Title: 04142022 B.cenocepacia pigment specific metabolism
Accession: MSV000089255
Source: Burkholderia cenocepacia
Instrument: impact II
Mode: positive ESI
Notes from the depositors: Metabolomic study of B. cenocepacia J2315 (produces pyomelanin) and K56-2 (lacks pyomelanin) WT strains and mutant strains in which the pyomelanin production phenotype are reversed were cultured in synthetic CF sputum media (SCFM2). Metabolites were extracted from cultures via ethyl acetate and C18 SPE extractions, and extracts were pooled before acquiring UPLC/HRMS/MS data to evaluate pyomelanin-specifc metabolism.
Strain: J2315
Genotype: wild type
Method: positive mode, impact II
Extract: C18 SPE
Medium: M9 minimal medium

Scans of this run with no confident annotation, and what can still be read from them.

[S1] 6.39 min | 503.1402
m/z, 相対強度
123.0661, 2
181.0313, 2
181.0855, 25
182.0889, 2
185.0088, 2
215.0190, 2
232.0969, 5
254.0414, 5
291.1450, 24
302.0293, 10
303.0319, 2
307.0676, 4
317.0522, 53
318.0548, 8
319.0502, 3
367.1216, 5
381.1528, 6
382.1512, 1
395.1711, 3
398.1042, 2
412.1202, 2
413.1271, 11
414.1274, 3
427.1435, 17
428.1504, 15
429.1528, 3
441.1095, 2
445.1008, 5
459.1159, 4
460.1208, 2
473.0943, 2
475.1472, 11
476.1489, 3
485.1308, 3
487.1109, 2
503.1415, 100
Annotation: Ion formula probably C23H27N4O5S2+.

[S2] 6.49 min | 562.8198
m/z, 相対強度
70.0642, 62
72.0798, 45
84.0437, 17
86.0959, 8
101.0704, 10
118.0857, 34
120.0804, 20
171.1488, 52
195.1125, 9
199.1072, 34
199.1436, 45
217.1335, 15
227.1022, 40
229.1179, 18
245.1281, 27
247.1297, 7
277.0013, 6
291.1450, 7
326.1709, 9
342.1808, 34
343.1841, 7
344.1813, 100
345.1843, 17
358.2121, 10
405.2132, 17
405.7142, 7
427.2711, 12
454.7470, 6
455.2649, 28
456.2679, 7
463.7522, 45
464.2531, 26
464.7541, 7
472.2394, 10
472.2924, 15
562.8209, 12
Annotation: Small ions: 171.1488 C9H19N2O+, 118.0857 C5H12NO2+, 72.0798 C4H10N+. No formula scored well. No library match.

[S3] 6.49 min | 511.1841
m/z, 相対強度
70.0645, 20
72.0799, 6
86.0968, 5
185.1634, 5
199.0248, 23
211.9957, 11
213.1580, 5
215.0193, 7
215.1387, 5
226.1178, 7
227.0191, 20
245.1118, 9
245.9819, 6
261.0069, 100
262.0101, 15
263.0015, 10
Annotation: Small ions: 72.0799 C4H10N+, 70.0645 C4H8N+. Commonly read as 70.0645 (proline immonium), though other structures fit. Formula candidates: C22H31N4O8S+ (96% of fragment height). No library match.

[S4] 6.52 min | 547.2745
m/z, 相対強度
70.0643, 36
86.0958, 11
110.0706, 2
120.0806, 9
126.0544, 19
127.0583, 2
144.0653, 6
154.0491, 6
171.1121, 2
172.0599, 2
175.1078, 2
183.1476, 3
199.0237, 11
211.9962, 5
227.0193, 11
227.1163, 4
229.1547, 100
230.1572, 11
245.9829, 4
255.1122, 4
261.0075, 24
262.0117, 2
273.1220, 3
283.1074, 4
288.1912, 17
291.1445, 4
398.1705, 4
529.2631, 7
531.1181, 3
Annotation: Small ions: 126.0544 C6H8NO2+, 86.0958 C5H12N+, 70.0643 C4H8N+. Commonly read as 70.0643 (proline immonium), though other structures fit. No formula scored well. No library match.

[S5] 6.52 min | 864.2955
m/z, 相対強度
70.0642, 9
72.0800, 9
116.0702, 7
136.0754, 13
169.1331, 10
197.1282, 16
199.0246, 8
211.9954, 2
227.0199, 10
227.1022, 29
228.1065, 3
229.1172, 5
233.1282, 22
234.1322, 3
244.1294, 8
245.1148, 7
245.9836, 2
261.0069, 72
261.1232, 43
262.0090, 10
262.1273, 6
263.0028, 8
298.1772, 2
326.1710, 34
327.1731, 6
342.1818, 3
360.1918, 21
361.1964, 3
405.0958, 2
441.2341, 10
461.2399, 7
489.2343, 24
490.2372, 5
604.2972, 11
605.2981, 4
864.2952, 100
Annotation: Small ions: 169.1331 C9H17N2O+, 136.0754 C8H10NO+, 70.0642 C4H8N+. Commonly read as 136.0754 (tyrosine immonium), though other structures fit. No formula scored well. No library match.

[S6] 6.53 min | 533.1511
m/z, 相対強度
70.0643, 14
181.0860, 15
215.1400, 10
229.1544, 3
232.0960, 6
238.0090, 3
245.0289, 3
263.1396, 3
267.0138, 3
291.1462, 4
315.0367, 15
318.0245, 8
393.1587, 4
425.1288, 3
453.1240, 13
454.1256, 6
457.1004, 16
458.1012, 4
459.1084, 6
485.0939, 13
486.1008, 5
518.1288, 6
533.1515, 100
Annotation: Small ions: 70.0643 C4H8N+. Commonly read as 70.0643 (proline immonium), though other structures fit. Formula candidates: C26H26N2NaO9+ (88% of fragment height). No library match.

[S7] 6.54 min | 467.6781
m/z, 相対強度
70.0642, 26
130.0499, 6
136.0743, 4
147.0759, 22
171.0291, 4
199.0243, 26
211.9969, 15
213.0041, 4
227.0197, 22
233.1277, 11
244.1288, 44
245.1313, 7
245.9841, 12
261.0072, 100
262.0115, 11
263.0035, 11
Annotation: Small ions: 147.0759 C5H11N2O3+, 130.0499 C5H8NO3+, 70.0642 C4H8N+. Commonly read as 70.0642 (proline immonium), though other structures fit. No formula scored well. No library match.

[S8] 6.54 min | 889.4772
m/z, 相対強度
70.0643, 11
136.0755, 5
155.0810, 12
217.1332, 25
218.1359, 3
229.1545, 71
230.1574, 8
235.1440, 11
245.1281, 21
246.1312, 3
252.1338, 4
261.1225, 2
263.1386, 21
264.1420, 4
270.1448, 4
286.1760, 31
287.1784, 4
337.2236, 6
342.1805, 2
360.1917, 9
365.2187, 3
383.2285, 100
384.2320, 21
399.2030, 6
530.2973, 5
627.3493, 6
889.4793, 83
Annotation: Peaks explained: 263.1386 C14H19N2O3+, 245.1281 C14H17N2O2+, 229.1545 C11H21N2O3+, 217.1332 C13H17N2O+. [M+H]+ of C46H64N8O10; a weak lead is CCC(C)C(NC(=O)C1CCCN1C(=O)CNC(=O)C1CCCN1C(=O)C(Cc1ccccc1)NC(=O)C1CCCN1C(=O)C(Cc1ccc(O)cc1)NC(=O)C(N)C(C)C)C(=O)O or something close to it.
Structure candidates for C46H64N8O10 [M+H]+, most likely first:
CCC(C)C(NC(=O)C1CCCN1C(=O)CNC(=O)C1CCCN1C(=O)C(Cc1ccccc1)NC(=O)C1CCCN1C(=O)C(Cc1ccc(O)cc1)NC(=O)C(N)C(C)C)C(=O)O: 38%
none of these: 62%

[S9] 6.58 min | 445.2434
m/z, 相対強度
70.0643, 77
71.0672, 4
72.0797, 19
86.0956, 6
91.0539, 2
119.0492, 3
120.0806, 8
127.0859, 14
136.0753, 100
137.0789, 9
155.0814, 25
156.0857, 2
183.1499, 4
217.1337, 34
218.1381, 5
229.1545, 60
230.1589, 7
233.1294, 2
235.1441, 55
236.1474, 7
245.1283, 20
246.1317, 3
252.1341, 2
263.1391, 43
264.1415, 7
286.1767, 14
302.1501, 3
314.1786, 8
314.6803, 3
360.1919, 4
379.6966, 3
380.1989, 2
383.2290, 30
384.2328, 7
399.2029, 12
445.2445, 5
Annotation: Small ions: 155.0814 C7H11N2O2+, 136.0753 C8H10NO+, 70.0643 C4H8N+. Commonly read as 136.0753 (tyrosine immonium), 70.0643 (proline immonium), though other structures fit. No formula scored well. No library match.

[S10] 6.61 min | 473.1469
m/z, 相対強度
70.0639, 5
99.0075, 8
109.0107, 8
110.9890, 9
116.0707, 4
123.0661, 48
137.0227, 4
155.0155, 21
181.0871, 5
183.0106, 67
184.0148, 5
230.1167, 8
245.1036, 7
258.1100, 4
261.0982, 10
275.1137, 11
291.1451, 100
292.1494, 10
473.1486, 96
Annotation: Fragment formulas: 183.0106 C8H7O3S+, 155.0155 C7H7O2S+, 123.0661 C5H7N4+. Ion formula probably C22H25N4O6S+.

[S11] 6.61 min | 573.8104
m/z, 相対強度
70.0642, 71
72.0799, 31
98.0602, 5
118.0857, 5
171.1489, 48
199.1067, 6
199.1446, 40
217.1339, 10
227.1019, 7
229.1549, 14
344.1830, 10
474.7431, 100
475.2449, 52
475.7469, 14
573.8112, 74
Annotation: Small ions: 171.1489 C9H19N2O+, 72.0799 C4H10N+, 70.0642 C4H8N+. Commonly read as 70.0642 (proline immonium), though other structures fit. No formula scored well. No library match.

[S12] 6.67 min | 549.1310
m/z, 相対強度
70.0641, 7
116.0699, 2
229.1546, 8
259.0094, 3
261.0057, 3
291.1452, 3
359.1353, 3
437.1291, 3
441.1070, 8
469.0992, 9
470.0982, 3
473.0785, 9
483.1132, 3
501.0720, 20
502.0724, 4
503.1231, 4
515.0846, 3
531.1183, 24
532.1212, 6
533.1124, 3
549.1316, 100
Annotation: Formula candidates: C28H25N2O8S+ (81% of fragment height). If right, neutral C28H24N2O8S, [M+H]+. Under C28H25N2O8S+: fragments: 531.1183 C28H23N2O7S+, 501.0720 C26H17N2O7S+, 473.0785 C25H17N2O6S+, 469.0992 C26H17N2O7+. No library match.

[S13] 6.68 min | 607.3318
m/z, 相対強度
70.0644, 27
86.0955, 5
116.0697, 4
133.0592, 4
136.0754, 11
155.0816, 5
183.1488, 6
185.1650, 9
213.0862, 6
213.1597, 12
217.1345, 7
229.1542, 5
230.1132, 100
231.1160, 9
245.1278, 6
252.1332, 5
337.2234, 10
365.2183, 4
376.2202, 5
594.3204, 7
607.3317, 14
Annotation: Small ions: 136.0754 C8H10NO+, 70.0644 C4H8N+. Commonly read as 70.0644 (proline immonium), though other structures fit. No formula scored well. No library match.

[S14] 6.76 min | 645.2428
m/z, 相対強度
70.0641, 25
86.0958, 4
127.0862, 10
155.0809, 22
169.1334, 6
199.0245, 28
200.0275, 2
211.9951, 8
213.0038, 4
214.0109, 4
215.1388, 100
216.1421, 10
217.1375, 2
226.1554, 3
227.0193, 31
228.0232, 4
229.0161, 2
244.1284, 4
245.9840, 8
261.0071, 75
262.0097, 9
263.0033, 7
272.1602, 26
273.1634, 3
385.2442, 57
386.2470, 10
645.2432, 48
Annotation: Small ions: 169.1334 C9H17N2O+, 155.0809 C7H11N2O2+, 127.0862 C6H11N2O+. No formula scored well. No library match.

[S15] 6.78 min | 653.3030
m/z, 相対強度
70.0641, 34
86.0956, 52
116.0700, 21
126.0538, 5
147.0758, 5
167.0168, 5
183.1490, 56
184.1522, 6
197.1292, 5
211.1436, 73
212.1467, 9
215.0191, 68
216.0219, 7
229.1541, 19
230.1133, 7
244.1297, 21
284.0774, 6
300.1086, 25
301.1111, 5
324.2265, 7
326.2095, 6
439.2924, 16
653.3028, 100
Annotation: Small ions: 147.0758 C5H11N2O3+, 116.0700 C5H10NO2+, 86.0956 C5H12N+. Commonly read as 86.0956 (leucine or isoleucine immonium), though other structures fit. No formula scored well. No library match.

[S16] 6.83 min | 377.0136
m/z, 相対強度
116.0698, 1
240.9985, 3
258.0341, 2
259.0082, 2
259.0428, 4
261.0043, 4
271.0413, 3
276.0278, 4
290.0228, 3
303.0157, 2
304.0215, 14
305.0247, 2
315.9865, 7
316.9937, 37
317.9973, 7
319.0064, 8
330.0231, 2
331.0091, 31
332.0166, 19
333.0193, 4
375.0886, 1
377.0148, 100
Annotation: Precursor loses CH2O2 to 331.0091. Formula candidates: C11H14NaO11S+ (79% of fragment height). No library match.
